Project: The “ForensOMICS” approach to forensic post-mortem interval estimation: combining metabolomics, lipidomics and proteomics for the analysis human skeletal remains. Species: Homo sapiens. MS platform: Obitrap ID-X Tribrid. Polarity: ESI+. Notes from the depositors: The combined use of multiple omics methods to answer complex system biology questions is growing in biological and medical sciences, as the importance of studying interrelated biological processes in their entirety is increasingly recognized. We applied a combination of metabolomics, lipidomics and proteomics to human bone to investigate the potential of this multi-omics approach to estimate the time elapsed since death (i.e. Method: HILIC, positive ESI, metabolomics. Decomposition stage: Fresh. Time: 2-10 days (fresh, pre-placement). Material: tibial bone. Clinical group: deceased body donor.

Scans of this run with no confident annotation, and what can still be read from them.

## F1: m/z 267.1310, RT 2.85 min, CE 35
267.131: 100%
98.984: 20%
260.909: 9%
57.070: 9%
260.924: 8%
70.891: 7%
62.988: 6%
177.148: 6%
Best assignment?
Tentative composition C11H20N2NaO4+. A better scan would help confirm this. Confidence 0.87.
Peaks: 57.070: C4H9+; 267.131: C11H20N2NaO4+ (precursor)

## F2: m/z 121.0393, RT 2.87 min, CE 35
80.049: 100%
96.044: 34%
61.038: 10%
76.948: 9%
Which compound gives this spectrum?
Composition C6H5N2O+; not identified further. A better scan would help confirm this. Much of the strong signal is not assigned to this ion.

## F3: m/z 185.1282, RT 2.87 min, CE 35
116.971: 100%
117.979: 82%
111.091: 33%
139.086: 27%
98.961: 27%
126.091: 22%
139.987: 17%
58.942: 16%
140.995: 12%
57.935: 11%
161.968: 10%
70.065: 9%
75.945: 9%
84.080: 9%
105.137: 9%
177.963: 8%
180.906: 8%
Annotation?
Tentative composition C9H17N2O2+. A better scan would help confirm this. Much of the strong signal is not assigned to this ion. The spectrum may be mixed.

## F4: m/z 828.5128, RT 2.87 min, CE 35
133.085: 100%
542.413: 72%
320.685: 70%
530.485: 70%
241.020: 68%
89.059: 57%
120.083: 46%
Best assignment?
Tentative composition C36H78NO19+. A better scan would help confirm this.

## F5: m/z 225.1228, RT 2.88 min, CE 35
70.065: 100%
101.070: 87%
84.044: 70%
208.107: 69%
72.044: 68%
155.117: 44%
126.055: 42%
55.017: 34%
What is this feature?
Tentative composition C11H17N2O3+. Confidence 0.64. The spectrum may be mixed.
Peaks: 55.017: C3H3O+; 70.065: C4H8N+; 72.044: C3H6NO+; 84.044: C4H6NO+; 101.070: C4H9N2O+; 126.055: C6H8NO2+ (C5H9NO lost); 155.117: C8H15N2O+ (C3H2O2 lost)

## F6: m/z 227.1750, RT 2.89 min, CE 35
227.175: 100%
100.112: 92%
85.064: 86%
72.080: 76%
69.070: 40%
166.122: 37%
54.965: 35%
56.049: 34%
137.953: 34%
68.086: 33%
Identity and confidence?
Tentative composition C12H23N2O2+. Confidence 0.87. The spectrum may be mixed.
Peaks: 56.049: C3H6N+; 69.070: C5H9+; 72.080: C4H10N+; 85.064: C5H9O+; 100.112: C6H14N+; 166.122: C10H16NO+ (C2H7NO lost); 227.175: C12H23N2O2+ (precursor)

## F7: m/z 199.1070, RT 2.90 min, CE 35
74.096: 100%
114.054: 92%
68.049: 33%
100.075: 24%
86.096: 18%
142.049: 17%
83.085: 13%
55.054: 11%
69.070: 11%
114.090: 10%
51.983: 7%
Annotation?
C9H15N2O3+; most likely C9H14N2O3 as [M+H]+. No structure assigned. Likely class: Carboxylic acids and derivatives. Confidence 0.85. The spectrum may be mixed.
Peaks: 55.054: C4H7+; 68.049: C4H6N+; 69.070: C5H9+; 74.096: C4H12N+; 83.085: C6H11+; 86.096: C5H12N+; 100.075: C5H10NO+ (C4H5NO2 lost); 114.054: C5H8NO2+ (C4H7NO lost); 114.090: C6H12NO+ (C3H3NO2 lost); 142.049: C6H8NO3+ (C3H7N lost)

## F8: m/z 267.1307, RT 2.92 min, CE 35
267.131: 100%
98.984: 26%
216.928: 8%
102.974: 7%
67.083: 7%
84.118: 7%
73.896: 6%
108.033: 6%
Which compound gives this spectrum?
Tentative composition C11H20N2NaO4+. A better scan would help confirm this.

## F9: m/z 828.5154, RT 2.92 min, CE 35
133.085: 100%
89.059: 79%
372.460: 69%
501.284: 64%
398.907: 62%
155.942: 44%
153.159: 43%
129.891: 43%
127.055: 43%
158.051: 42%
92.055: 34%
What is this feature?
Tentative composition C36H78NO19+. A better scan would help confirm this. Much of the strong signal is not assigned to this ion.

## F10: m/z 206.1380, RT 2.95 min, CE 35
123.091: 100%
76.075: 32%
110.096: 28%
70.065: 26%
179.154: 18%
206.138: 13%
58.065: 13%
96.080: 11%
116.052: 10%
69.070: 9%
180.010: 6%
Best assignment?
Composition C9H20NO4+; not identified further. The spectrum may be mixed.

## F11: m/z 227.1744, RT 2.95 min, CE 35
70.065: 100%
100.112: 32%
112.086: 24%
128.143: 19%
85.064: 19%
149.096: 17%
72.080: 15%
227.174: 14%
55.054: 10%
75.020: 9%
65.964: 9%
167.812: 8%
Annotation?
C12H23N2O2+; most likely C12H22N2O2 as [M+H]+. No structure assigned. Confidence 0.84.
Peaks: 55.054: C4H7+; 70.065: C4H8N+; 72.080: C4H10N+; 85.064: C5H9O+; 100.112: C6H14N+; 128.143: C8H18N+ (C4H5NO2 lost); 149.096: C10H13O+ (C2H10N2O lost); 227.174: C12H23N2O2+ (precursor)

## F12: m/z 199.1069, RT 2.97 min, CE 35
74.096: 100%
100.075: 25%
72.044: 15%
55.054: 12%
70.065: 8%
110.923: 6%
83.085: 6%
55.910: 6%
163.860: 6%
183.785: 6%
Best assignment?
C9H15N2O3+; most likely C9H14N2O3 as [M+H]+. No structure assigned. Confidence 0.75.
Peaks: 55.054: C4H7+; 70.065: C4H8N+; 72.044: C3H6NO+; 74.096: C4H12N+; 83.085: C6H11+; 100.075: C5H10NO+ (C4H5NO2 lost)

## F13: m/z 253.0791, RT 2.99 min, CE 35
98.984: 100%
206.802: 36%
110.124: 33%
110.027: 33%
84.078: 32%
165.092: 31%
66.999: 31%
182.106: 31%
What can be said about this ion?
Composition C9H14N2NaO5+; not identified further. This ion alone may not settle the call.

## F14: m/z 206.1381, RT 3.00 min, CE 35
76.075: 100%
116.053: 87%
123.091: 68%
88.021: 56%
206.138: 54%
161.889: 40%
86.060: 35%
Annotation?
Composition C9H20NO4+; not identified further. A better scan would help confirm this.

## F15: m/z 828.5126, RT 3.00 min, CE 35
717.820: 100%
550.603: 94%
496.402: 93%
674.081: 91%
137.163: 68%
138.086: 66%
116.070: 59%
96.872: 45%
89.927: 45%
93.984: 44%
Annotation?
Tentative composition C36H78NO19+. A better scan would help confirm this. Much of the strong signal is not assigned to this ion.

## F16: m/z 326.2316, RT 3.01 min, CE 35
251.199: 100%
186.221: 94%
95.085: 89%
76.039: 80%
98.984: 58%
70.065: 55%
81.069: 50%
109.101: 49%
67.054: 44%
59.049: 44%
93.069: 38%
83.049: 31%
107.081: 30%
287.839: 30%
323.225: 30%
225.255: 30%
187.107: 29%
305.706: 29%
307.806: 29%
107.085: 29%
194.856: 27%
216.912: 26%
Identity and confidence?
A weak lead: FA 16:2;O amide of glycine, C18H31NO4, [M+H]+. Confidence 0.51.
Peaks: 59.049: C3H7O+; 67.054: C5H7+; 70.065: C4H8N+; 76.039: C2H6NO2+; 81.069: C6H9+; 83.049: C5H7O+; 93.069: C7H9+; 95.085: C7H11+; 107.085: C8H11+; 109.101: C8H13+; 186.221: C12H28N+; 251.199: C16H27O2+ (C2H5NO2 lost)

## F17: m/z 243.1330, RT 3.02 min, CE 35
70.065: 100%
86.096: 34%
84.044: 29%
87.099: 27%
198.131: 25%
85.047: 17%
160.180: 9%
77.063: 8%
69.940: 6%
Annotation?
Tentative composition C11H19N2O4+. Likely class: Carboxylic acids and derivatives. Confidence 0.85.
Peaks: 70.065: C4H8N+; 84.044: C4H6NO+; 86.096: C5H12N+

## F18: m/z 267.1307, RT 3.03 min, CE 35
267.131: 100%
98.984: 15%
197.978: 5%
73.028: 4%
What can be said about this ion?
Tentative composition C11H20N2NaO4+. A better scan would help confirm this. Confidence 0.87.
Peaks: 73.028: C3H5O2+; 267.131: C11H20N2NaO4+ (precursor)

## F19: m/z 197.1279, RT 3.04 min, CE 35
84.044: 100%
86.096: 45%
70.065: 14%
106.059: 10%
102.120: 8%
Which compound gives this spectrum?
[M+H]+ of C10H16N2O2; a weak lead is Fasoracetam, O=C1CCC(C(=O)N2CCCCC2)N1 or something close to it. Confidence 0.65.
Structure candidates, most likely first: Fasoracetam, O=C1CCC(C(=O)N2CCCCC2)N1 as [M+H]+ 34%; 4-amino-5-oxo-5-piperidin-1-ylpentanoic acid, NC(CCC(=O)O)C(=O)N1CCCCC1 as [M+H-H2O]+ 14%; something else 52%
Peaks: 70.065: C4H8N+; 84.044: C4H6NO+; 86.096: C5H12N+
